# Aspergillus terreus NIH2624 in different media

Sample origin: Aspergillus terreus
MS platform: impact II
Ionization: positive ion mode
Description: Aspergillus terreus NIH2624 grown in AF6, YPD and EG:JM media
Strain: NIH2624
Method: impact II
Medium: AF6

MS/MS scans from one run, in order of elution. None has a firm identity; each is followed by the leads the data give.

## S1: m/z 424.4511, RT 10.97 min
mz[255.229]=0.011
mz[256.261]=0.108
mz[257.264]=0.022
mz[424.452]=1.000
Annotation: Composition C28H58NO+; not identified further. This scan alone may not settle the call.

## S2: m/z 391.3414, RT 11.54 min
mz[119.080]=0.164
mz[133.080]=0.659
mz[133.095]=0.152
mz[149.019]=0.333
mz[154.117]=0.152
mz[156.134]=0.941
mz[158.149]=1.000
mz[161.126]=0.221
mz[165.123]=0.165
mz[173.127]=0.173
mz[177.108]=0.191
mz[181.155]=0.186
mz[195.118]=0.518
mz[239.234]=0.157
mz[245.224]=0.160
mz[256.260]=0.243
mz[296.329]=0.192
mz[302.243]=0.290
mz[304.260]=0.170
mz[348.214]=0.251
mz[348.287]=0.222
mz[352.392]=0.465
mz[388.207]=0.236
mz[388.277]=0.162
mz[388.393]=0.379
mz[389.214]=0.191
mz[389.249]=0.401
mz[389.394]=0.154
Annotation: Tentative composition C22H47O5+. The call may need more than this one scan. Much of the strong signal is not assigned to this ion.

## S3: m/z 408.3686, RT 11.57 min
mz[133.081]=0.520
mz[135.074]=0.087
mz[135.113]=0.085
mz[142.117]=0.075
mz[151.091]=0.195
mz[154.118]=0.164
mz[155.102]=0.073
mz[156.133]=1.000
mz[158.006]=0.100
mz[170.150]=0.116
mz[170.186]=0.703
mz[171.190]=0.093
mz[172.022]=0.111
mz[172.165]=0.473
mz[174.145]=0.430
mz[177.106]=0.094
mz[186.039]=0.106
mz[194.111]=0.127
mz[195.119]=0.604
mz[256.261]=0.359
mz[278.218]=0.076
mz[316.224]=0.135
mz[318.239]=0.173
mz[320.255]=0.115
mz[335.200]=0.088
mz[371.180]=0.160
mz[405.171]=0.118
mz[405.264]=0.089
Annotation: Tentative composition C22H50NO5+. The call may need more than this one scan. Much of the strong signal is not assigned to this ion.

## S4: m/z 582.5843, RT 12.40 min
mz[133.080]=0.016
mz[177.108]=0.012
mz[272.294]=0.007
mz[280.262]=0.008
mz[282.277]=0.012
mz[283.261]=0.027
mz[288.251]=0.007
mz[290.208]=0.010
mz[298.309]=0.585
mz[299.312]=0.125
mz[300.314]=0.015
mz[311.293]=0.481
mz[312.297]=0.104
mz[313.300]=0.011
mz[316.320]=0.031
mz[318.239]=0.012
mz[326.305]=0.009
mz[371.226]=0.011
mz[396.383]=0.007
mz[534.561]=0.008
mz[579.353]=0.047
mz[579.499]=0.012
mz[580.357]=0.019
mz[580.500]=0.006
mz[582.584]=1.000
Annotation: Composition C37H76NO3+; not identified further.

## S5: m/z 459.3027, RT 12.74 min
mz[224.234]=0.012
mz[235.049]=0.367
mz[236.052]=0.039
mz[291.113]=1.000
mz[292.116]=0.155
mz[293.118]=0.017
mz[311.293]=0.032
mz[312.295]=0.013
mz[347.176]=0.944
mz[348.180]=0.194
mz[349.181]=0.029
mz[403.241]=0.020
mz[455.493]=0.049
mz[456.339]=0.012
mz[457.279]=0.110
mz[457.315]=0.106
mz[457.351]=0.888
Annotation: Ion C28H44O3P+, likely [M+H]+ of C28H43O3P; structure open.

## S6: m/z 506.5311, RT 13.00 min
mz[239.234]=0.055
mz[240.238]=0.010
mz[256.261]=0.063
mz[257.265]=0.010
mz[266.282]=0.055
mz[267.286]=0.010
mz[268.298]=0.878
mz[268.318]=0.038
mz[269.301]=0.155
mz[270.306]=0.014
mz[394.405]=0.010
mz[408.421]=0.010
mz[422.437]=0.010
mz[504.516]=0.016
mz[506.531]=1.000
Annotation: Tentative composition C34H68NO+.

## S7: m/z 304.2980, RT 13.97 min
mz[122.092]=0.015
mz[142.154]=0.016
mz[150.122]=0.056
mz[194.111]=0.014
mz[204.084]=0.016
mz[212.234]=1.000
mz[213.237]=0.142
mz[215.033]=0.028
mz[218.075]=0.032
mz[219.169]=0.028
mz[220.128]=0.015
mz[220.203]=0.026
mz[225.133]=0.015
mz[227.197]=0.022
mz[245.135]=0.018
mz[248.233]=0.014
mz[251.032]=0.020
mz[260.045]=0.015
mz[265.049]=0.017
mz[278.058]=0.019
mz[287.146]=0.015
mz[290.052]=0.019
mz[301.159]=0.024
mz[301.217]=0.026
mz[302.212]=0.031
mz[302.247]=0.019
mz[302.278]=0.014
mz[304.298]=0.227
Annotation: Tentative composition C21H38N+. This scan alone may not settle the call. Much of the strong signal is not assigned to this ion.

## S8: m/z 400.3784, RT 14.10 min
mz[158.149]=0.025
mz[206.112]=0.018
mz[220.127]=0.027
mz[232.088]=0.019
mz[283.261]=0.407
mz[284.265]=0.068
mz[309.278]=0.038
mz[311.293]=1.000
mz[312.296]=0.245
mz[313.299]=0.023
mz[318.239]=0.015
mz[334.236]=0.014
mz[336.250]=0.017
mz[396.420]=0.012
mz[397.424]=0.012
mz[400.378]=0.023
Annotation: Tentative composition C24H50NO3+.

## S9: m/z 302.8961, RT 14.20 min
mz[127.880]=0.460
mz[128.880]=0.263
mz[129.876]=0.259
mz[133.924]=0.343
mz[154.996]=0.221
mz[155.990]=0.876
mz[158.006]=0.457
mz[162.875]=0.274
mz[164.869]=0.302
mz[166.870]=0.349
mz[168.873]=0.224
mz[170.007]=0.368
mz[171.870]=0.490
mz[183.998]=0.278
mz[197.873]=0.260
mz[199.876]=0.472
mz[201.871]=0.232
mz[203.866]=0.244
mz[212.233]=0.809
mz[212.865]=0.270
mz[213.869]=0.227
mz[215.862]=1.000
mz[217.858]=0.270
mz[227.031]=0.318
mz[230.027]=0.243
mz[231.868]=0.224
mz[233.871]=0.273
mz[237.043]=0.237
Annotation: Likely inorganic or metal-containing ion. This scan alone may not settle the call. Confidence 0.69.

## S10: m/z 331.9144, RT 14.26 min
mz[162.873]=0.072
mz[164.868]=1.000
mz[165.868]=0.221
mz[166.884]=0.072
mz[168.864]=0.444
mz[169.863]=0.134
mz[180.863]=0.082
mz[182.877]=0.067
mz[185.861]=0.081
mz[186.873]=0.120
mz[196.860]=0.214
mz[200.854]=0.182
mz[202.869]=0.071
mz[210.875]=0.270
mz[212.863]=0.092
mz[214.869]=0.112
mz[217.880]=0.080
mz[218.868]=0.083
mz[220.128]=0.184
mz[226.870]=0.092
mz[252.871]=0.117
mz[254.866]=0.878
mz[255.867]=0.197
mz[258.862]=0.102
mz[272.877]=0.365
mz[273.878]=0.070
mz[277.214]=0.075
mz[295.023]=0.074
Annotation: Likely inorganic or metal-containing ion. Confidence 0.80.

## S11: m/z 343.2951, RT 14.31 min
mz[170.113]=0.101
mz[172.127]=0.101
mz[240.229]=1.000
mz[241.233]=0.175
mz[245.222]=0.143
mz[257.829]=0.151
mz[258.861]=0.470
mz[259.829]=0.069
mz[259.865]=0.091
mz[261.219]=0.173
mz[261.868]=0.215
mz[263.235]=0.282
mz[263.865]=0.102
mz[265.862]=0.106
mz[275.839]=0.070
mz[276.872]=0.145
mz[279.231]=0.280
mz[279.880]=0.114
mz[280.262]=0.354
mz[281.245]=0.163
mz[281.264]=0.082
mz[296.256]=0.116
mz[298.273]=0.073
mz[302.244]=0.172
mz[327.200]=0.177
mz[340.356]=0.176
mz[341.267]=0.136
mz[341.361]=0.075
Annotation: Tentative composition C19H39N2O3+. Much of the strong signal is not assigned to this ion.

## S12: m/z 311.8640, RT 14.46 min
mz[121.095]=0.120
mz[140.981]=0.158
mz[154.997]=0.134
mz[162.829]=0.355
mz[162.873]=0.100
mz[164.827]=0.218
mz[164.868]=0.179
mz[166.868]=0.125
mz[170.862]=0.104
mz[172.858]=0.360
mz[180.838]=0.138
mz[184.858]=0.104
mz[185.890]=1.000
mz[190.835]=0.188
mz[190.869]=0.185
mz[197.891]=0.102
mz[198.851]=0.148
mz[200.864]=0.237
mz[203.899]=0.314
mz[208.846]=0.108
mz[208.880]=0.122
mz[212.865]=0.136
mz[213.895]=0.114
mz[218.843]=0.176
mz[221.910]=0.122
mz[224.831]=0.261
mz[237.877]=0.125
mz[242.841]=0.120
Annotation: Likely inorganic or metal-containing ion. Confidence 0.65.

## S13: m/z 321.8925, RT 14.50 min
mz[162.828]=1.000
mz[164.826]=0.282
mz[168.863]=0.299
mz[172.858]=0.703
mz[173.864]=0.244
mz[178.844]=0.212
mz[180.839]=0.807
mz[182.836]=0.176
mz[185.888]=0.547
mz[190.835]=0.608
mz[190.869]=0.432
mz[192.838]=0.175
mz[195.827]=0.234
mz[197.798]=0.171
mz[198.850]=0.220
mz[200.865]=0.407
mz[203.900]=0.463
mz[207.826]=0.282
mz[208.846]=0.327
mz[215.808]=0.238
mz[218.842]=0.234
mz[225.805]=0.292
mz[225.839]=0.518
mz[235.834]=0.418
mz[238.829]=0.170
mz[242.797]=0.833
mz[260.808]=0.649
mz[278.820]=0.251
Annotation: Likely inorganic or metal-containing ion. Confidence 0.65.

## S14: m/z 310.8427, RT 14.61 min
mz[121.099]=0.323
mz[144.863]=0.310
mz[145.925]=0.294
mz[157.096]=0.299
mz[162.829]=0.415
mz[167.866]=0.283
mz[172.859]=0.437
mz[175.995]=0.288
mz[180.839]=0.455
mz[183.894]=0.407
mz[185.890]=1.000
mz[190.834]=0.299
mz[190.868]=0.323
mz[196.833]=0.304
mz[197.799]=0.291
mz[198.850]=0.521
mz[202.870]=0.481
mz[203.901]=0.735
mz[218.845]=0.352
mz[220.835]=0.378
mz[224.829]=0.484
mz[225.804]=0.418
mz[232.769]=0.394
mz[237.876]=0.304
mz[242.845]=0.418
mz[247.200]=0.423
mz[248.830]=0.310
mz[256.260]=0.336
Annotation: Likely inorganic or metal-containing ion. Confidence 0.65.

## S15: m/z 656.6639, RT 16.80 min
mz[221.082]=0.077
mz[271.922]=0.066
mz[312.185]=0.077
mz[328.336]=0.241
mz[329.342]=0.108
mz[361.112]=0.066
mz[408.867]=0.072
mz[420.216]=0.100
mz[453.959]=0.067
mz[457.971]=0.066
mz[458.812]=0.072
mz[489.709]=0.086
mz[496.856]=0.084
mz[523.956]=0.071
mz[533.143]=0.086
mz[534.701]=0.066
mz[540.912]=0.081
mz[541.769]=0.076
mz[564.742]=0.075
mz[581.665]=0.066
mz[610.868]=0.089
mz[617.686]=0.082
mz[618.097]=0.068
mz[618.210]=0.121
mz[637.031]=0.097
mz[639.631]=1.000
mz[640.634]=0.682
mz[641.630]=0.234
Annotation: Likely inorganic or metal-containing ion. Confidence 0.65.
